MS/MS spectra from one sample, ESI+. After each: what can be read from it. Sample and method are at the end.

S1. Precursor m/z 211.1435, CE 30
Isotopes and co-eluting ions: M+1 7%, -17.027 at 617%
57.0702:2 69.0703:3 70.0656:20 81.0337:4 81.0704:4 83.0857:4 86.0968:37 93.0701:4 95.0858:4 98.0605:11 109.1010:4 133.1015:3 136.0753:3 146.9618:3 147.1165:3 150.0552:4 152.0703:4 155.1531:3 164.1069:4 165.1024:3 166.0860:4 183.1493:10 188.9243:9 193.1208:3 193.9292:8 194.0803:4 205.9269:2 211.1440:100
[M+H]+ of C11H18N2O2; probably Cyclo(proline-leucine), CC(C)CC1NC(=O)C2CCCN2C1=O or a near isomer. Eluted at 5.0 min.
Ranked candidates for C11H18N2O2 [M+H]+: Cyclo(proline-leucine), CC(C)CC1NC(=O)C2CCCN2C1=O (0.46) | other (0.54)
Annotated peaks: m/z 211.1440 C11H19N2O2+ (precursor) | m/z 183.1493 C10H19N2O+ (loss of CO) | m/z 166.0860 C9H12NO2+ (loss of C2H7N) | m/z 165.1024 C9H13N2O+ (loss of C2H6O) | m/z 164.1069 C10H14NO+ (loss of CH5NO) | m/z 152.0703 C8H10NO2+ (loss of C3H9N) | m/z 136.0753 C8H10NO+ (loss of C3H9NO) | m/z 133.1015 C10H13+ (loss of CH6N2O2) | m/z 109.1010 C8H13+ | m/z 98.0605 C5H8NO+ | m/z 95.0858 C7H11+ | m/z 93.0701 C7H9+ | m/z 86.0968 C5H12N+ | m/z 83.0857 C6H11+ | m/z 81.0704 C6H9+ | m/z 81.0337 C5H5O+ | m/z 70.0656 C4H8N+ | m/z 69.0703 C5H9+ | m/z 57.0702 C4H9+

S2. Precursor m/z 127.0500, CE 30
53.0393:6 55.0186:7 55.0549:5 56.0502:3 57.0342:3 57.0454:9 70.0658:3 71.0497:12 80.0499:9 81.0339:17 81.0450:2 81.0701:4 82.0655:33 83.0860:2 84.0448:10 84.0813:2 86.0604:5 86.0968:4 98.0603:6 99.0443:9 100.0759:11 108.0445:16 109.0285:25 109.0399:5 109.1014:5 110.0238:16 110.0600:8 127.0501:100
Ion C5H7N2O2+, likely [M+H]+ of C5H6N2O2; structure open. The spectrum may be mixed. Eluted at 4.9 min.

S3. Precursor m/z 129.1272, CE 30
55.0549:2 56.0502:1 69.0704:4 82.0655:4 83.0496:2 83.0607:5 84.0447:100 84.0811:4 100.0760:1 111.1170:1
Tentative composition C8H17O+. Much of the strong signal is not assigned to this ion. The spectrum may be mixed. Eluted at 4.9 min.

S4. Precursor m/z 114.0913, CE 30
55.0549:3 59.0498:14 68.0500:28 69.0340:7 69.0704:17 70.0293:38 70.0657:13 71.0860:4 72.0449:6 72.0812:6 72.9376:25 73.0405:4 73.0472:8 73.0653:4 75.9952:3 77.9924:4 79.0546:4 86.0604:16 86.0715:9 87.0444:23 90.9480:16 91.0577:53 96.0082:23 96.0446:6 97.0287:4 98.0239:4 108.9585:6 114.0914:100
Ion C6H12NO+, likely [M+H]+ of C6H11NO; structure open. The spectrum may be mixed. Eluted at 5.0 min.

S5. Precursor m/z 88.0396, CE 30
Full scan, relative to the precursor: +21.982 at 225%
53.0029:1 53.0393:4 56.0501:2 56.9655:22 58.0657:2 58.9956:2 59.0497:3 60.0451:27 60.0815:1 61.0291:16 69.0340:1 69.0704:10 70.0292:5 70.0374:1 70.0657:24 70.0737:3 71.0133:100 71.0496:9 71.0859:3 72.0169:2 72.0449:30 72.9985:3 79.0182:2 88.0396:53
Tentative composition C3H6NO2+. Another ion of the same compound would help confirm this. Eluted at 5.0 min.
Annotated peaks: m/z 88.0396 C3H6NO2+ (precursor) | m/z 71.0133 C3H3O2+ (loss of NH3) | m/z 70.0292 C3H4NO+ (loss of H2O) | m/z 61.0291 C2H5O2+ (loss of HCN) | m/z 60.0451 C2H6NO+ (loss of CO)

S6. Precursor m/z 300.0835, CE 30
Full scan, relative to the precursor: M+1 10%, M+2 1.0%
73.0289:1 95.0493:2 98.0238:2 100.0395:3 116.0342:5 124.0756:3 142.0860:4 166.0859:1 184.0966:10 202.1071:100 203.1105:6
[M+H]+ of C9H18NO8P; best candidate, uncertain: Phosphopantothenic acid, CC(C)(COP(=O)(O)O)C(O)C(=O)NCCC(=O)O. Eluted at 4.9 min.
Ranked candidates for C9H18NO8P [M+H]+: Phosphopantothenic acid, CC(C)(COP(=O)(O)O)C(O)C(=O)NCCC(=O)O (0.68) | other (0.32)
Annotated peaks: m/z 202.1071 C9H16NO4+ (loss of H3PO4) | m/z 142.0860 C7H12NO2+ | m/z 116.0342 C4H6NO3+

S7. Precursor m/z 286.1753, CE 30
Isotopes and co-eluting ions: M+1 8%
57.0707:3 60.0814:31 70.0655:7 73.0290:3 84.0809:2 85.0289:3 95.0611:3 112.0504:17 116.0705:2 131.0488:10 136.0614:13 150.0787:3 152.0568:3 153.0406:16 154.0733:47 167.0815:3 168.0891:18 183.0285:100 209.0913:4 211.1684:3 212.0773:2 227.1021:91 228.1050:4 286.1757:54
Composition C13H24N3O4+; not identified further. Another ion of the same compound would help confirm this. Eluted at 5.0 min.
Annotated peaks: m/z 286.1757 C13H24N3O4+ (precursor) | m/z 227.1021 C10H15N2O4+ (loss of C3H9N) | m/z 168.0891 C8H12N2O2+• | m/z 154.0733 C7H10N2O2+• | m/z 136.0614 C4H10NO4+ | m/z 131.0488 C9H7O+ | m/z 112.0504 C4H6N3O+ | m/z 70.0655 C4H8N+ | m/z 60.0814 C3H10N+

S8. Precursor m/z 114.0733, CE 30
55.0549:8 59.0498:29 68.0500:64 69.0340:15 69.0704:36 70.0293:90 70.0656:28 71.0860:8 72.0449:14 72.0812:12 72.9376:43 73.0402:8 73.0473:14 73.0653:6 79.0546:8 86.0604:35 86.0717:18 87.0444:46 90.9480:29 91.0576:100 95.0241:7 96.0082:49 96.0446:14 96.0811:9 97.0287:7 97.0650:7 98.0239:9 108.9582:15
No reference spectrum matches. No confident formula. The spectrum may be mixed. Eluted at 5.0 min.

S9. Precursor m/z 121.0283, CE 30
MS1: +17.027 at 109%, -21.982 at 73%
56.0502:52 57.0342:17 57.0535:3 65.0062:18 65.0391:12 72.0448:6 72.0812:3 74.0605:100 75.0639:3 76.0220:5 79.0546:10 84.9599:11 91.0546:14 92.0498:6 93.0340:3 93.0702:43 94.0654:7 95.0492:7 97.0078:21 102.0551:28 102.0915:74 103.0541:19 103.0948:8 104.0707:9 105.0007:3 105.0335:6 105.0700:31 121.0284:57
Tentative composition C7H5O2+. The call may need more than this one scan. Eluted at 5.0 min.

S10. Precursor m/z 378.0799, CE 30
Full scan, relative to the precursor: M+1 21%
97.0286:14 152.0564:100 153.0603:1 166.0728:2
[M+H]+ of C11H16N5O8P; a weak lead is COC1C(COP(=O)(O)O)OC(n2cnc3c(=O)[nH]c(N)nc32)C1O or something close to it. Eluted at 5.0 min.
Annotated peaks: m/z 97.0286 C5H5O2+

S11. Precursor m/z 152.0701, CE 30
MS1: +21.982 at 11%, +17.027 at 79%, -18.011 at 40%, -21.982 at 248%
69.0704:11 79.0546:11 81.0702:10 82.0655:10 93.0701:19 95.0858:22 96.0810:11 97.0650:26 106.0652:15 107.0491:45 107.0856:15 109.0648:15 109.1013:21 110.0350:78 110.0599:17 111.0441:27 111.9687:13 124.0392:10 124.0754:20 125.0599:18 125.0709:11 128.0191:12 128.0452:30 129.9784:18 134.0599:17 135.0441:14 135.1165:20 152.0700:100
Composition C8H10NO2+; not identified further. Eluted at 5.0 min.
Annotated peaks: m/z 152.0700 C8H10NO2+ (precursor) | m/z 135.0441 C8H7O2+ (loss of NH3) | m/z 134.0599 C8H8NO+ (loss of H2O) | m/z 125.0599 C7H9O2+ (loss of HCN) | m/z 124.0754 C7H10NO+ (loss of CO) | m/z 124.0392 C6H6NO2+ (loss of C2H4) | m/z 111.0441 C6H7O2+ (loss of C2H3N) | m/z 110.0599 C6H8NO+ (loss of C2H2O) | m/z 109.0648 C7H9O+ (loss of HNCO) | m/z 107.0491 C7H7O+ (loss of CH3NO) | m/z 106.0652 C7H8N+ (loss of CH2O2) | m/z 97.0650 C6H9O+ (loss of C2HNO) | m/z 96.0810 C6H10N+ (loss of C2O2) | m/z 93.0701 C7H9+ (loss of CHNO2) | m/z 82.0655 C5H8N+ (loss of C3H2O2) | m/z 81.0702 C6H9+ (loss of C2HNO2) | m/z 79.0546 C6H7+ (loss of C2H3NO2) | m/z 69.0704 C5H9+ (loss of C3HNO2)

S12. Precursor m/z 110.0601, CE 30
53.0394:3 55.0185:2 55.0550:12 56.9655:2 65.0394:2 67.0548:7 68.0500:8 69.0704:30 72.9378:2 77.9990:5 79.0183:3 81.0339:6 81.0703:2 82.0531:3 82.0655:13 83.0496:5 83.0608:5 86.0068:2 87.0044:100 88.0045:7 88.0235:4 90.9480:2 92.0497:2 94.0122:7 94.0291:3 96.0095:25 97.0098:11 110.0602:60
Tentative composition C6H8NO+. Another ion of the same compound would help confirm this. Much of the strong signal is not assigned to this ion. The spectrum may be mixed. Eluted at 5.0 min.

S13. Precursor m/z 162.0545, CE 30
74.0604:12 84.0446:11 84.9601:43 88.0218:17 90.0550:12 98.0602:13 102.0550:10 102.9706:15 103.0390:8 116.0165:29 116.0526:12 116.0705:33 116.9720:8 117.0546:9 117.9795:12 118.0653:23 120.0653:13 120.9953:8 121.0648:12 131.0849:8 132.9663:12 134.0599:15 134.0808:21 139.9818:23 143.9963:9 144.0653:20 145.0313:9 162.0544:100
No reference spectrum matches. No confident formula. Mass differences fit CO to 134.0599, CO2 to 118.0653. By mass alone: 118.0653 C8H8N+, 98.0602 C5H8NO+, 84.0446 C4H6NO+, 74.0604 C3H8NO+. The spectrum may be mixed. Eluted at 5.0 min.

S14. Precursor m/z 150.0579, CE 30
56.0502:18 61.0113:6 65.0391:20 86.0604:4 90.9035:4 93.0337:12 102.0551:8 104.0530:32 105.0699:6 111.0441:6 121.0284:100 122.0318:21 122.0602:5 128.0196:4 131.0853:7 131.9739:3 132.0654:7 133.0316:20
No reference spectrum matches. No confident formula. Mass differences fit CH2O2 to 104.0530. By mass alone: 102.0551 C4H8NO2+, 56.0502 C3H6N+. The spectrum may be mixed. Eluted at 4.9 min.

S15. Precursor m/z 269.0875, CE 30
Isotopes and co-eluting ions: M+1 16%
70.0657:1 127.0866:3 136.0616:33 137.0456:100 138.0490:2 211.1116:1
[M+H]+ of C10H12N4O5; probably Inosine, O=c1nc[nH]c2c1ncn2C1OC(CO)C(O)C1O or a near isomer. Eluted at 5.0 min.
Ranked candidates for C10H12N4O5 [M+H]+: Inosine, O=c1nc[nH]c2c1ncn2C1OC(CO)C(O)C1O (0.45) | other (0.55)
Annotated peaks: m/z 137.0456 C5H5N4O+

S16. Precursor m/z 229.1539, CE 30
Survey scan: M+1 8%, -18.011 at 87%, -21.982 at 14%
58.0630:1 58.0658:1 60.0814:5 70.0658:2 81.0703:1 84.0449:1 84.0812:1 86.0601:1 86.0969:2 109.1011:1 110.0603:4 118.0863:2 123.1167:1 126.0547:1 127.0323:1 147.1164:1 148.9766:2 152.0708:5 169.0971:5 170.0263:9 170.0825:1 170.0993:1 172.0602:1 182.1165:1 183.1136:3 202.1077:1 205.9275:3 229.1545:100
Composition C11H21N2O3+; not identified further. Another ion of the same compound would help confirm this. Eluted at 5.0 min.
Annotated peaks: m/z 229.1545 C11H21N2O3+ (precursor) | m/z 183.1136 C9H15N2O2+ (loss of C2H6O) | m/z 169.0971 C8H13N2O2+ (loss of C3H8O) | m/z 152.0708 C8H10NO2+ (loss of C3H11NO) | m/z 126.0547 C6H8NO2+ | m/z 123.1167 C9H15+ | m/z 118.0863 C5H12NO2+ | m/z 110.0603 C6H8NO+ | m/z 109.1011 C8H13+ | m/z 86.0969 C5H12N+ | m/z 86.0601 C4H8NO+ | m/z 84.0812 C5H10N+ | m/z 84.0449 C4H6NO+ | m/z 81.0703 C6H9+ | m/z 70.0658 C4H8N+ | m/z 60.0814 C3H10N+ | m/z 58.0658 C3H8N+

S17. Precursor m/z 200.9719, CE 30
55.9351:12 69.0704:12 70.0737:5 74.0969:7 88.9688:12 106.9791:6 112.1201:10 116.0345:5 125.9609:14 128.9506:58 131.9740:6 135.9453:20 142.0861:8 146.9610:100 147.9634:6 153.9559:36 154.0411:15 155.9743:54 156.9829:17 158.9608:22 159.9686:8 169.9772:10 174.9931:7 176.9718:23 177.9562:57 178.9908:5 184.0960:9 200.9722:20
Reads as inorganic or metal-containing ion. Eluted at 4.9 min.

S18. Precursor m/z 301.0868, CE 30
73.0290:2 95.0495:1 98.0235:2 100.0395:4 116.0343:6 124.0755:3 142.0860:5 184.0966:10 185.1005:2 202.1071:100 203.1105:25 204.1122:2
[M+H]+ of C9H18NO8P, probably Phosphopantothenic acid, CC(C)(COP(=O)(O)O)C(O)C(=O)NCCC(=O)O. Class: Carboxylic acids and derivatives. The selected precursor is its M+1 isotope peak. The spectrum may be mixed. Eluted at 5.0 min.

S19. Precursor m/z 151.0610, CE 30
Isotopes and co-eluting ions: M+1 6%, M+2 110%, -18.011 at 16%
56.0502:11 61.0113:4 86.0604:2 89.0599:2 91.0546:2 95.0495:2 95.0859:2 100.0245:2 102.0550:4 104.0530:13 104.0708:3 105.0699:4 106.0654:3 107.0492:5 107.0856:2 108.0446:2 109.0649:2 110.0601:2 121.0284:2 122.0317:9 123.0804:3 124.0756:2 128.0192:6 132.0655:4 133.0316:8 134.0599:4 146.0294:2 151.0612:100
Tentative composition C5H12NO2S+. The selected precursor is its M+1 isotope peak. Eluted at 5.0 min.

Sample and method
Organism or sample type: Mus musculus
Instrument: Thermo Q Exactive Orbitrap
Sample metadata: material: kidney; strain: C57BL/6; time: day 21 after surgery; method: positive mode; treatment: unilateral ischemia-reperfusion (UIR); fg-4592(10 mg/kg): 10
Study: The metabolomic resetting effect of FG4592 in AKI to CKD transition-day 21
